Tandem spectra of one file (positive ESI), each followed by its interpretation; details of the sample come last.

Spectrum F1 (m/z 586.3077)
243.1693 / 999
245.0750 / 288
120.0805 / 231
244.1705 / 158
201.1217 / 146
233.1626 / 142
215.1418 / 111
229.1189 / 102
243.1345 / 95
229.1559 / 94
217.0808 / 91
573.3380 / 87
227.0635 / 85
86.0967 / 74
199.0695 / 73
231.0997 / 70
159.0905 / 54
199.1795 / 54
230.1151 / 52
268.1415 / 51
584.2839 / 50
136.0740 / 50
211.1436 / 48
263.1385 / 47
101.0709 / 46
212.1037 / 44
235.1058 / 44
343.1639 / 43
Ion formula probably C26H44N5O10+. Observed at 230 s.
Fragment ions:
  263.1385 C14H19N2O3+
  245.0750 C7H11N5O5+•
  243.1693 C12H23N2O3+
  217.0808 C8H13N2O5+
  215.1418 C15H19O+
  211.1436 C11H19N2O2+
  199.1795 C11H23N2O+
  159.0905 C10H11N2+
  120.0805 C8H10N+
  101.0709 C4H9N2O+
  86.0967 C5H12N+

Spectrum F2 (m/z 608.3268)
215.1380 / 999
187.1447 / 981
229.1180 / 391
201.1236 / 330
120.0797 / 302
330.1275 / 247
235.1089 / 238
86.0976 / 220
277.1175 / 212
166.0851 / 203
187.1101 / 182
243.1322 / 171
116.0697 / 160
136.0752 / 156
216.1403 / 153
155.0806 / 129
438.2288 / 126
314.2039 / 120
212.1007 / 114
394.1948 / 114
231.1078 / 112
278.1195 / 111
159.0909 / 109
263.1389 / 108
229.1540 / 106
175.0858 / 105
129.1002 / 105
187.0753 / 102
Likely formula C29H45N5O9 ([M+H]+, ion C29H46N5O9+). This scan alone may not settle the call. Observed at 233 s.
Fragment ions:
  394.1948 C19H28N3O6+
  314.2039 C10H28N5O6+
  277.1175 C14H17N2O4+
  263.1389 C14H19N2O3+
  243.1322 C9H17N5O3+•
  235.1089 C15H13N3+•
  231.1078 C8H15N4O4+
  229.1540 C11H21N2O3+
  229.1180 C10H17N2O4+
  215.1380 C10H19N2O3+
  201.1236 C9H17N2O3+
  187.1447 C9H19N2O2+
  187.1101 C11H13N3+•
  187.0753 C12H11O2+
  175.0858 C10H11N2O+
  166.0851 C9H12NO2+
  159.0909 C10H11N2+
  155.0806 C7H11N2O2+
  136.0752 C8H10NO+
  120.0797 C8H10N+
  116.0697 C5H10NO2+

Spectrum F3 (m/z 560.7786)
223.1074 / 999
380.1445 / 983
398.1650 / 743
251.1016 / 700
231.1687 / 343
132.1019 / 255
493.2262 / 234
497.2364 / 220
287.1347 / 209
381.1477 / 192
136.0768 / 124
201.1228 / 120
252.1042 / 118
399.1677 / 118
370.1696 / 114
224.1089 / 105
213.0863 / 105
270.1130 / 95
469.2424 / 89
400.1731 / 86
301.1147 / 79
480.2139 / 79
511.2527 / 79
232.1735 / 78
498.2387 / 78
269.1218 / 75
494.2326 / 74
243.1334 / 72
Fragments with one fitting formula: 132.1019 C6H14NO2+. Observed at 244 s.

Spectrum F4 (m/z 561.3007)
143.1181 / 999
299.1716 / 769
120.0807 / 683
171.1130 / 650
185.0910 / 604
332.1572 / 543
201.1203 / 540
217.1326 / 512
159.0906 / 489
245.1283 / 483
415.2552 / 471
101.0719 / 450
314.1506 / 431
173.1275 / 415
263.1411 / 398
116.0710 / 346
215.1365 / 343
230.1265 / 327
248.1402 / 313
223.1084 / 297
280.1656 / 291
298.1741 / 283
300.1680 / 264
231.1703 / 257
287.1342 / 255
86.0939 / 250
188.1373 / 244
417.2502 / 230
Ion formula probably C27H41N6O7+. The call may need more than this one scan. Observed at 232 s.
Fragment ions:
  415.2552 C19H35N4O6+
  314.1506 C19H22O4+•
  299.1716 C13H23N4O4+
  298.1741 C12H22N6O3+•
  287.1342 C11H19N4O5+
  280.1656 C14H22N3O3+
  263.1411 C17H17N3+•
  248.1402 C15H20O3+•
  245.1283 C14H17N2O2+
  231.1703 C11H23N2O3+
  217.1326 C13H17N2O+
  185.0910 C8H13N2O3+
  173.1275 C8H17N2O2+
  171.1130 C8H15N2O2+
  159.0906 C10H11N2+
  143.1181 C7H15N2O+
  120.0807 C8H10N+
  116.0710 C5H10NO2+
Structure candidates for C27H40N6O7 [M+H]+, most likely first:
  CC(C)CC(NC(=O)CN)C(=O)NC(CCC(N)=O)C(=O)NC(Cc1ccccc1)C(=O)N1CCCC1C(=O)O (in silico) 0.07
  CCC(C)C(NC(=O)CN)C(=O)NC(CCC(N)=O)C(=O)NC(Cc1ccccc1)C(=O)N1CCCC1C(=O)O (in silico) 0.03
  something else 0.90

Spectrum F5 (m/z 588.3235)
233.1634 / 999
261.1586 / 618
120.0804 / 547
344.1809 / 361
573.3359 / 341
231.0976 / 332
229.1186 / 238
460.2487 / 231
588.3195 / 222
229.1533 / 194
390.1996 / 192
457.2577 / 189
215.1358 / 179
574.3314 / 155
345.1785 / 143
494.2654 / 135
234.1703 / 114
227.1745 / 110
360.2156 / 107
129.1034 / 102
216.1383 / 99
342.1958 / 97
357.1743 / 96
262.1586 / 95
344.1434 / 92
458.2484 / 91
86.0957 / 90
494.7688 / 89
Fragments with one fitting formula: 120.0804 C8H10N+, 86.0957 C5H12N+. Observed at 240 s.

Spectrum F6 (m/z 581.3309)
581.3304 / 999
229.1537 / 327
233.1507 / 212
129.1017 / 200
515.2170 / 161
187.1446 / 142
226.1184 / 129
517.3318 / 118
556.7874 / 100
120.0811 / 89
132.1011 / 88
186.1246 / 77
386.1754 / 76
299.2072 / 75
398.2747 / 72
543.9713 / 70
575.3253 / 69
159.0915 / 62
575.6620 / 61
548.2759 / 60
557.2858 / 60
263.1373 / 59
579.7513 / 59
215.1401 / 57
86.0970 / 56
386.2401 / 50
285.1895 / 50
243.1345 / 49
Fragments with one fitting formula: 159.0915 C10H11N2+, 129.1017 C6H13N2O+, 120.0811 C8H10N+. Observed at 239 s.

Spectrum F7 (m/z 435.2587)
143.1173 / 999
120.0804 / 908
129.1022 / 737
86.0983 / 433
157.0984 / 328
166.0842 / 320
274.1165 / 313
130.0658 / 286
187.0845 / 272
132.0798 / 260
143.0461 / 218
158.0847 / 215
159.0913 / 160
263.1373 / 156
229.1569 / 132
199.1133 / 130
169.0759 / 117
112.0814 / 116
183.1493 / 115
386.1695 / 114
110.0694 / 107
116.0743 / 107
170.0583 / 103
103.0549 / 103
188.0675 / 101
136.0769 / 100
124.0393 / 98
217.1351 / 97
Likely formula C22H34N4O5 ([M+H]+, ion C22H35N4O5+). Observed at 235 s.
Fragment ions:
  229.1569 C14H19N3+•
  183.1493 C10H19N2O+
  170.0583 C9H6N4+•
  169.0759 C11H9N2+
  166.0842 C7H10N4O+•
  159.0913 C10H11N2+
  143.1173 C7H15N2O+
  132.0798 C9H10N+
  130.0658 C9H8N+
  129.1022 C6H13N2O+
  124.0393 C6H6NO2+
  120.0804 C8H10N+
  103.0549 C8H7+

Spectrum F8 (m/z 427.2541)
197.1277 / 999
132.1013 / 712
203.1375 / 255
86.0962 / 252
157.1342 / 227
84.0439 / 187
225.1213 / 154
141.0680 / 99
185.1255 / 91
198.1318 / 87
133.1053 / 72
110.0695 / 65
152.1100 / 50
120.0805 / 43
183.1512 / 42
Ion formula probably C20H35N4O6+. This scan alone may not settle the call. Observed at 240 s.
Fragment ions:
  197.1277 C10H17N2O2+
  132.1013 C6H14NO2+
  120.0805 C8H10N+
  86.0962 C5H12N+
  84.0439 C4H6NO+

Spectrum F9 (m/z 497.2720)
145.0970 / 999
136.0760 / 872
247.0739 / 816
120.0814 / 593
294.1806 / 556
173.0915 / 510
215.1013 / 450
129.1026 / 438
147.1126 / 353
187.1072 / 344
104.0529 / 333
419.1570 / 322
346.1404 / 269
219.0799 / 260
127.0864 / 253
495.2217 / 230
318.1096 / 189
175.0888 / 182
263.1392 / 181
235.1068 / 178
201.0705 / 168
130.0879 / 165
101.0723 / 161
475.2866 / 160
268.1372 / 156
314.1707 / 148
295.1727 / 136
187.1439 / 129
Fragments with one fitting formula: 173.0915 C7H13N2O3+, 147.1126 C6H15N2O2+, 145.0970 C6H13N2O2+, 136.0760 C8H10NO+, 129.1026 C6H13N2O+, 127.0864 C6H11N2O+. Observed at 237 s.

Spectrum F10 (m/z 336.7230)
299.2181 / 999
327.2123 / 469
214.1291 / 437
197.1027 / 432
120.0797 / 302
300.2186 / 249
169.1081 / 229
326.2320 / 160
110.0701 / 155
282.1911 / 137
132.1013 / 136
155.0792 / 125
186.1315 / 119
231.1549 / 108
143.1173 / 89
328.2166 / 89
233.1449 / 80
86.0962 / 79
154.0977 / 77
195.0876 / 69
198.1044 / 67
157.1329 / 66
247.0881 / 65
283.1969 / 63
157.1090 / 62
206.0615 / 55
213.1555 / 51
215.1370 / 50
Fragments with one fitting formula: 132.1013 C6H14NO2+, 86.0962 C5H12N+. Observed at 230 s.

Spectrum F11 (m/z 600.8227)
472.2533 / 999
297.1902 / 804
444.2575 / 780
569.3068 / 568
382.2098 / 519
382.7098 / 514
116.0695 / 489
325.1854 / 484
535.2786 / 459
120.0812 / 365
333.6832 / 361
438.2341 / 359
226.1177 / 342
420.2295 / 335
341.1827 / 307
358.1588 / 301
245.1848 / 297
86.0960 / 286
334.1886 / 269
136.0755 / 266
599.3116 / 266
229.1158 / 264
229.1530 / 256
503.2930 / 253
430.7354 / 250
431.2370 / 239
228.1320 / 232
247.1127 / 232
Fragments with one fitting formula: 136.0755 C8H10NO+, 86.0960 C5H12N+. Observed at 229 s.

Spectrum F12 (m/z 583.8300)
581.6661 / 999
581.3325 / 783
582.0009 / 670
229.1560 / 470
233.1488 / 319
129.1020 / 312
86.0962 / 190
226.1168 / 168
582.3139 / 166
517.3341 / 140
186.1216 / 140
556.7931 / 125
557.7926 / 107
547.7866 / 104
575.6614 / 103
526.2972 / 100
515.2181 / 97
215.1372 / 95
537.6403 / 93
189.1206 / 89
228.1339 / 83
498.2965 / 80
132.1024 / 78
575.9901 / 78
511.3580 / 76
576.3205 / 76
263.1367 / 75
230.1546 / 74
Fragments with one fitting formula: 129.1020 C6H13N2O+, 86.0962 C5H12N+. Observed at 238 s.

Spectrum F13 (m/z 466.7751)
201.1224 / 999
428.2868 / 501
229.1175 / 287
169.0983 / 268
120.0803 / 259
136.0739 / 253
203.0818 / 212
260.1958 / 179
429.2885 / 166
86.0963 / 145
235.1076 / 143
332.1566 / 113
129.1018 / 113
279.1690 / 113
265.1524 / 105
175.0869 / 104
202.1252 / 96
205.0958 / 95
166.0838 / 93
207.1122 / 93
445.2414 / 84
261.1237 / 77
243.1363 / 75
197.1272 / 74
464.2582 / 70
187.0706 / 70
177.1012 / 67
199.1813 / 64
Fragments with one fitting formula: 129.1018 C6H13N2O+, 120.0803 C8H10N+, 86.0963 C5H12N+. Observed at 229 s.

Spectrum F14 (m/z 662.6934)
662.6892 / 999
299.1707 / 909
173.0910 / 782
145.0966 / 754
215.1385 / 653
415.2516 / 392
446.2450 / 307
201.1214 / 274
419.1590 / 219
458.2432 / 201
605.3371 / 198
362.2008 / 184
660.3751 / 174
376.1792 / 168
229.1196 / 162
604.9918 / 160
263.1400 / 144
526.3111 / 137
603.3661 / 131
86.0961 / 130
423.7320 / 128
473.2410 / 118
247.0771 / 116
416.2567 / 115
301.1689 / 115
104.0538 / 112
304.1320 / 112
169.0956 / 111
Fragments with one fitting formula: 173.0910 C7H13N2O3+, 145.0966 C6H13N2O2+, 86.0961 C5H12N+. Observed at 239 s.

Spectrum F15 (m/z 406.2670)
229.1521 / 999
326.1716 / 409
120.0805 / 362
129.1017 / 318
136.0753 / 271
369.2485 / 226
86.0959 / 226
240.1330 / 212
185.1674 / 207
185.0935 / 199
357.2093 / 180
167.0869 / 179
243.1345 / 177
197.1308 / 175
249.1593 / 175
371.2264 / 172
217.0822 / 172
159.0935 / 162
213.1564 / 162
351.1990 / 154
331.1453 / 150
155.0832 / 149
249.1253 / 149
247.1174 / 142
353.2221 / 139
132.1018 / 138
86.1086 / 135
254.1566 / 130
Ion formula probably C20H37N3NaO4+. Observed at 228 s.
Fragment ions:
  249.1593 C14H21N2O2+
  247.1174 C12H18NNaO3+•
  243.1345 C14H20NaO2+
  240.1330 C11H18N3O3+
  229.1521 C9H22N2NaO3+
  217.0822 C11H14NaO3+
  213.1564 C9H22N2NaO2+
  185.0935 C11H14NaO+
  136.0753 C8H10NO+
  132.1018 C6H14NO2+
  129.1017 C6H13N2O+
  120.0805 C8H10N+
  86.0959 C5H12N+

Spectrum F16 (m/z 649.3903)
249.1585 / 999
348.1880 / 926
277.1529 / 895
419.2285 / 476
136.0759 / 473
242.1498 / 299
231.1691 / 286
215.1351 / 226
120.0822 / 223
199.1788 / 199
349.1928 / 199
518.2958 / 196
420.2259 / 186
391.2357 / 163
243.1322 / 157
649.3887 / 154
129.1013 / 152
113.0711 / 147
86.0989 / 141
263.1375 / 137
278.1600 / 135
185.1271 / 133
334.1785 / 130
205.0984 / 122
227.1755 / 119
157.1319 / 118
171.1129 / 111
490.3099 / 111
Tentatively CC(C)CC(NC(=O)C(NC(=O)C(C)NC(=O)C(C)NC(=O)C(CC(C)C)NC(=O)C(N)Cc1ccc(O)cc1)C(C)C)C(=O)O or a related isomer (C32H52N6O8, [M+H]+). Likely class: Carboxylic acids and derivatives. Observed at 241 s.
Fragment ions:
  649.3887 precursor
  518.2958 C26H40N5O6+
  420.2259 C22H32N2O6+•
  419.2285 C21H31N4O5+
  391.2357 C22H33NO5+•
  348.1880 C13H26N5O6+
  334.1785 C22H24NO2+
  277.1529 C13H19N5O2+•
  263.1375 C14H19N2O3+
  249.1585 C14H21N2O2+
  243.1322 C9H17N5O3+•
  242.1498 C11H20N3O3+
  231.1691 C11H23N2O3+
  227.1755 C12H23N2O2+
  171.1129 C8H15N2O2+
  136.0759 C8H10NO+
  129.1013 C6H13N2O+
  113.0711 C5H9N2O+
Structure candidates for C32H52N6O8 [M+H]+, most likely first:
  CC(C)CC(NC(=O)C(NC(=O)C(C)NC(=O)C(C)NC(=O)C(CC(C)C)NC(=O)C(N)Cc1ccc(O)cc1)C(C)C)C(=O)O 0.20
  something else 0.80

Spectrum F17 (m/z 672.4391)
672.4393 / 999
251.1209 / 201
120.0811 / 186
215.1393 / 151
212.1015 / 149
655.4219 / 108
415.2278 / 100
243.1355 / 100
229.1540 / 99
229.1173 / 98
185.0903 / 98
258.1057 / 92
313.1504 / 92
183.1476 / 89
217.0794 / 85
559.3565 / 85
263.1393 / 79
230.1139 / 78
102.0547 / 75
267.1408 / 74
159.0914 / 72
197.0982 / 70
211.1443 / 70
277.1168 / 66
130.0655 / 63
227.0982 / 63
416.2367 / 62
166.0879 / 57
Fragments with one fitting formula: 159.0914 C10H11N2+, 120.0811 C8H10N+, 102.0547 C4H8NO2+. Observed at 231 s.

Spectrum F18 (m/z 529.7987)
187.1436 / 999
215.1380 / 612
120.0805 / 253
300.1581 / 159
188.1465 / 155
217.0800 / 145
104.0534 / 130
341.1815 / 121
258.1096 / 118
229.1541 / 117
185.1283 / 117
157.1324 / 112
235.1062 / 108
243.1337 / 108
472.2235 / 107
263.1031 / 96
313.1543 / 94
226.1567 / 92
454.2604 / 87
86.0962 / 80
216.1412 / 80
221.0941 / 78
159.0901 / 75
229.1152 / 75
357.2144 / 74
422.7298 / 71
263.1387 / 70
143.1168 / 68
Fragments with one fitting formula: 120.0805 C8H10N+, 86.0962 C5H12N+. Observed at 231 s.

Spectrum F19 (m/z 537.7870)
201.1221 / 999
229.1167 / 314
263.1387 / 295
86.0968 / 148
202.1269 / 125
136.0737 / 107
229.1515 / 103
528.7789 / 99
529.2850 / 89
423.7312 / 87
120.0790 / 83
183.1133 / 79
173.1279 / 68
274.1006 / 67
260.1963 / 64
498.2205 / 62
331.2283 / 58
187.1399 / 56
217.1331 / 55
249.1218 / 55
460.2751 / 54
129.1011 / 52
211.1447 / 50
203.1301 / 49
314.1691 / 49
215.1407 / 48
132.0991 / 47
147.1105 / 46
Fragments with one fitting formula: 173.1279 C8H17N2O2+, 86.0968 C5H12N+. Observed at 236 s.

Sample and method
Organism or sample type: Homo sapiens
MS platform: maXis
Method: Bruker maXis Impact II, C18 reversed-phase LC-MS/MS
Clinical group: cystic fibrosis
Material: sputum
Extract: ethyl acetate and methanol
Study: Longitudinal CF Sputum Samples
